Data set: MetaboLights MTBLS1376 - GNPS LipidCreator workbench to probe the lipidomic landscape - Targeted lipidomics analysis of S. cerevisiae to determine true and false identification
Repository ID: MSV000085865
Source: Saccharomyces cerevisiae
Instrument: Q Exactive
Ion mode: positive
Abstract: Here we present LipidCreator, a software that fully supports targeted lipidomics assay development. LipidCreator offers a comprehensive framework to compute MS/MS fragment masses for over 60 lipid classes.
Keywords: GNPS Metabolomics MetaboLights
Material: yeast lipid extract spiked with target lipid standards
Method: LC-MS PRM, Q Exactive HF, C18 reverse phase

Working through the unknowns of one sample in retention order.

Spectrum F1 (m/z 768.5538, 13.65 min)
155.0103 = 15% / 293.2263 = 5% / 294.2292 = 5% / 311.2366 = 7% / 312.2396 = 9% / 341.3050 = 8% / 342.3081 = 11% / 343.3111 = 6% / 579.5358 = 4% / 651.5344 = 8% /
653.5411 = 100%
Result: Tentative composition C43H79NO8P+. This scan alone may not settle the call.

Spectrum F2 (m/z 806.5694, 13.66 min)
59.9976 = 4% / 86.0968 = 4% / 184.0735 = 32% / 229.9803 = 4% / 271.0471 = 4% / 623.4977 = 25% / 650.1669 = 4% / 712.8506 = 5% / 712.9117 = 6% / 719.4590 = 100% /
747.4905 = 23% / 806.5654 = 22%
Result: Tentative composition C46H81NO8P+.

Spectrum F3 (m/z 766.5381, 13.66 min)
155.0103 = 18% [C3H8O5P+] / 227.1793 = 4% [C17H23+] / 267.2681 = 5% [C18H35O+] / 293.2262 = 12% [C22H29+] / 311.2367 = 20% [C22H31O+] / 341.3048 = 24% [C21H41O3+] / 367.2629 = 5% [C25H35O2+] / 385.2736 = 4% [C25H37O3+] / 421.2708 = 7% [C21H42O6P+] / 651.5341 = 100% [C39H74NO4P+•]
Result: Tentative composition C43H77NO8P+. Class: Glycerophospholipids.

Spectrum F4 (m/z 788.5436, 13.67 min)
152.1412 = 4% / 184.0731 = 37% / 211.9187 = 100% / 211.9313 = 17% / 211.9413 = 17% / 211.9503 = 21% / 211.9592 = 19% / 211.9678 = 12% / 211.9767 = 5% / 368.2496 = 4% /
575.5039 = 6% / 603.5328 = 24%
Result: Composition C42H79NO10P+; not identified further. Some main peaks are unassigned, so the spectrum may be mixed.

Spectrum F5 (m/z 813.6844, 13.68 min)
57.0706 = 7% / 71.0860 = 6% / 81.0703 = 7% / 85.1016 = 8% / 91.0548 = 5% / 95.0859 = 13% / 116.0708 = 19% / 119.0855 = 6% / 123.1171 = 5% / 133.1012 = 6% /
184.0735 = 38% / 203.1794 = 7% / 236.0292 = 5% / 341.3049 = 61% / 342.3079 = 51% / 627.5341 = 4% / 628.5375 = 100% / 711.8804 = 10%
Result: Tentative composition C47H94N2O6P+.

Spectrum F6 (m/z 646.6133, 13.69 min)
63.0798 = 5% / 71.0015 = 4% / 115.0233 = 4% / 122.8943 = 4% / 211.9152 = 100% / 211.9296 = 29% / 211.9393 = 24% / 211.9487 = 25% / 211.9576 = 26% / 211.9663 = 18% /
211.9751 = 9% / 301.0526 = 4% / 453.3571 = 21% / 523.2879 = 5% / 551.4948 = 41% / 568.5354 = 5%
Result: Likely inorganic or metal-containing ion.

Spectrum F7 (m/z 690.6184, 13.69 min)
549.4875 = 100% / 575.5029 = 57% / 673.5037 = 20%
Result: Tentative composition C47H80NO2+. This spectrum alone may not be enough to confirm it.

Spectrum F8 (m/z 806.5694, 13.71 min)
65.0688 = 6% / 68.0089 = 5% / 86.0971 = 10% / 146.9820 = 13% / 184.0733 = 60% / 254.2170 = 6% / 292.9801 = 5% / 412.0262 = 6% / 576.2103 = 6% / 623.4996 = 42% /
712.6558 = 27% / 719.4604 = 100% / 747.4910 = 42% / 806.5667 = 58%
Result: Tentative composition C46H81NO8P+.

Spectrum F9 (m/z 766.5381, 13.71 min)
155.0103 = 18% [C3H8O5P+] / 267.2681 = 5% [C18H35O+] / 269.2263 = 4% [C20H29+] / 293.2262 = 10% [C22H29+] / 311.2367 = 20% [C22H31O+] / 341.3049 = 24% [C21H41O3+] / 367.2635 = 5% [C25H35O2+] / 385.2734 = 4% [C25H37O3+] / 421.2711 = 6% [C21H42O6P+] / 651.5343 = 100% [C39H74NO4P+•]
Result: Tentative composition C43H77NO8P+. Class: Glycerophospholipids.

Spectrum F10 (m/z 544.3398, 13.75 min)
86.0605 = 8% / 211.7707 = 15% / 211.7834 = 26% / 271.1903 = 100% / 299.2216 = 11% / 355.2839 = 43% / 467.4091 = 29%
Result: Formula candidates: C28H51NO7P+ (score 0.60, explains 58%). The first would be C28H50NO7P as [M+H]+. Assuming C28H51NO7P+: fragment formulas: 355.2839 C21H39O4+, 299.2216 C17H31O4+, 271.1903 C15H27O4+, 86.0605 C4H8NO+.

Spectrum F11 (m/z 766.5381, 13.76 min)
72.0814 = 4% / 155.0104 = 17% [C3H8O5P+] / 267.2682 = 5% [C18H35O+] / 293.2263 = 11% [C22H29+] / 311.2368 = 20% [C22H31O+] / 341.3049 = 22% [C21H41O3+] / 367.2631 = 5% [C25H35O2+] / 421.2711 = 7% [C21H42O6P+] / 651.5344 = 100% [C39H74NO4P+•]
Result: Tentative composition C43H77NO8P+. Class: Glycerophospholipids.

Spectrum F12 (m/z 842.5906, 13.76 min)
62.0292 = 4% / 78.9127 = 4% / 136.1700 = 4% / 170.1539 = 8% [C10H20NO+] / 184.0734 = 100% [C5H15NO4P+] / 185.8381 = 4% / 198.1853 = 39% [C12H24NO+] / 280.2638 = 15% [C18H34NO+] / 351.2296 = 5% [C17H36O5P+] / 394.2605 = 4% /
394.4113 = 4% / 465.3948 = 21% [C29H53O4+] / 522.3840 = 5% / 544.3397 = 33% [C28H51NO7P+] / 547.4728 = 33% [C35H63O4+] / 712.4979 = 5% / 712.5653 = 18% [C41H79NO6P+]
Result: Tentative composition C46H85NO10P+. Class: Glycerophospholipids.

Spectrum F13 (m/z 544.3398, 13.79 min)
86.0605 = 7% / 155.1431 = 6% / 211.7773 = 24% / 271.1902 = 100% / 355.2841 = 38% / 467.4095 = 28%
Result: Formula candidates: C28H51NO7P+ (score 0.62, explains 71%). The first would be C28H50NO7P as [M+H]+. Assuming C28H51NO7P+: fragment formulas: 355.2841 C21H39O4+, 271.1902 C15H27O4+, 155.1431 C10H19O+, 86.0605 C4H8NO+.

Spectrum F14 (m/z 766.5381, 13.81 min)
155.0103 = 19% [C3H8O5P+] / 267.2682 = 5% [C18H35O+] / 293.2263 = 11% [C22H29+] / 311.2367 = 20% [C22H31O+] / 341.3049 = 24% [C21H41O3+] / 367.2632 = 5% [C25H35O2+] / 421.2710 = 6% [C21H42O6P+] / 651.5342 = 100% [C39H74NO4P+•]
Result: Tentative composition C43H77NO8P+. Class: Glycerophospholipids.

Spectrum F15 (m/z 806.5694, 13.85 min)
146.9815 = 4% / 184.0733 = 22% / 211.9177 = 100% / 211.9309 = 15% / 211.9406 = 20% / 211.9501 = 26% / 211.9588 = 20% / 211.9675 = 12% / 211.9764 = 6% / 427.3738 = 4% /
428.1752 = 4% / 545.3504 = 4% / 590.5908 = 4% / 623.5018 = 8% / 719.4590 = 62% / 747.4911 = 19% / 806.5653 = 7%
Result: Tentative composition C46H81NO8P+. This scan alone may not settle the call. Some main peaks are unassigned, so the spectrum may be mixed.

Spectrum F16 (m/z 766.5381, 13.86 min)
155.0103 = 17% [C3H8O5P+] / 267.2681 = 6% [C18H35O+] / 269.2263 = 4% [C20H29+] / 293.2262 = 12% [C22H29+] / 311.2366 = 20% [C22H31O+] / 339.2315 = 13% [C23H31O2+] / 341.3048 = 24% [C21H41O3+] / 367.2631 = 4% [C25H35O2+] / 421.2710 = 7% [C21H42O6P+] / 651.5341 = 100% [C39H74NO4P+•]
Result: Tentative composition C43H77NO8P+. Class: Glycerophospholipids.

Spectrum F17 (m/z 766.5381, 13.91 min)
155.0104 = 18% [C3H8O5P+] / 267.2683 = 5% [C18H35O+] / 293.2262 = 11% [C22H29+] / 311.2367 = 19% [C22H31O+] / 339.2317 = 27% [C23H31O2+] / 341.3049 = 24% [C21H41O3+] / 367.2632 = 4% [C25H35O2+] / 421.2710 = 7% [C21H42O6P+] / 651.5344 = 100% [C39H74NO4P+•]
Result: Tentative composition C43H77NO8P+. Class: Glycerophospholipids.

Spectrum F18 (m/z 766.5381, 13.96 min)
155.0103 = 17% [C3H8O5P+] / 267.2681 = 5% [C18H35O+] / 269.2262 = 4% [C20H29+] / 293.2261 = 12% [C22H29+] / 311.2366 = 22% [C22H31O+] / 339.2317 = 20% [C23H31O2+] / 341.3048 = 22% [C21H41O3+] / 367.2632 = 5% [C25H35O2+] / 421.2713 = 7% [C21H42O6P+] / 651.5342 = 100% [C39H74NO4P+•]
Result: Tentative composition C43H77NO8P+. Class: Glycerophospholipids.

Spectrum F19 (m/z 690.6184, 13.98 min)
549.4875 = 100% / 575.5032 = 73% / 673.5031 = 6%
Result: Likely inorganic or metal-containing ion. This scan alone may not settle the call.

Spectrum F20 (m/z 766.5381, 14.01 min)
155.0103 = 17% [C3H8O5P+] / 211.9195 = 7% / 267.2683 = 5% [C18H35O+] / 293.2262 = 11% [C22H29+] / 311.2367 = 19% [C22H31O+] / 339.2315 = 6% [C23H31O2+] / 341.3047 = 22% [C21H41O3+] / 367.2628 = 5% [C25H35O2+] / 385.2732 = 4% [C25H37O3+] / 421.2709 = 7% [C21H42O6P+] /
651.5341 = 100% [C39H74NO4P+•]
Result: Tentative composition C43H77NO8P+. Class: Glycerophospholipids.

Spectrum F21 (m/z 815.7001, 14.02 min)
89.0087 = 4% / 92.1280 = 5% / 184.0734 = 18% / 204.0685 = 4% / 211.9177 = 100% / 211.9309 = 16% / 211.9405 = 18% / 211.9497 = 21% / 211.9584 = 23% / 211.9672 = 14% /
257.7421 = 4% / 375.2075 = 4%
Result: Composition C47H96N2O6P+; not identified further. Some main peaks are unassigned, so the spectrum may be mixed.

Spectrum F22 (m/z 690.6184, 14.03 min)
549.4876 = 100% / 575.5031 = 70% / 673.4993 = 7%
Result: Likely inorganic or metal-containing ion. This scan alone may not settle the call.

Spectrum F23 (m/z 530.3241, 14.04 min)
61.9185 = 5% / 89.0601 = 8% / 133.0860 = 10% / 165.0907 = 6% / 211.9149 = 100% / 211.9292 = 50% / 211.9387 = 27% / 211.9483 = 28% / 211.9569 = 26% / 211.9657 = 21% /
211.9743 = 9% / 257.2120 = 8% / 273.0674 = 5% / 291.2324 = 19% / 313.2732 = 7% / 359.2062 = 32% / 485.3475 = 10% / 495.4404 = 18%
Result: By mass alone: 133.0860 C6H13O3+, 89.0601 C4H9O2+.

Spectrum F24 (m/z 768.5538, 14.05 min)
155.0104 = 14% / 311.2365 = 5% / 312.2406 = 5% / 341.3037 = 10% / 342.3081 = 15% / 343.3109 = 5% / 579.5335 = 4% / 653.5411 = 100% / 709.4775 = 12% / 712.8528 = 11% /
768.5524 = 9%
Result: Composition C43H79NO8P+; not identified further. This scan alone may not settle the call.

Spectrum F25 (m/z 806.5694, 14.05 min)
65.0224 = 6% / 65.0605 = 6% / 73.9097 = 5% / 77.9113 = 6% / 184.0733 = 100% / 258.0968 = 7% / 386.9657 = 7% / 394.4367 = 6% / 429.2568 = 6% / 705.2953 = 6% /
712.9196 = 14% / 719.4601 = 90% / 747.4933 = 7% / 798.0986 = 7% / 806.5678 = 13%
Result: Likely formula C46H80NO8P ([M+H]+, ion C46H81NO8P+).
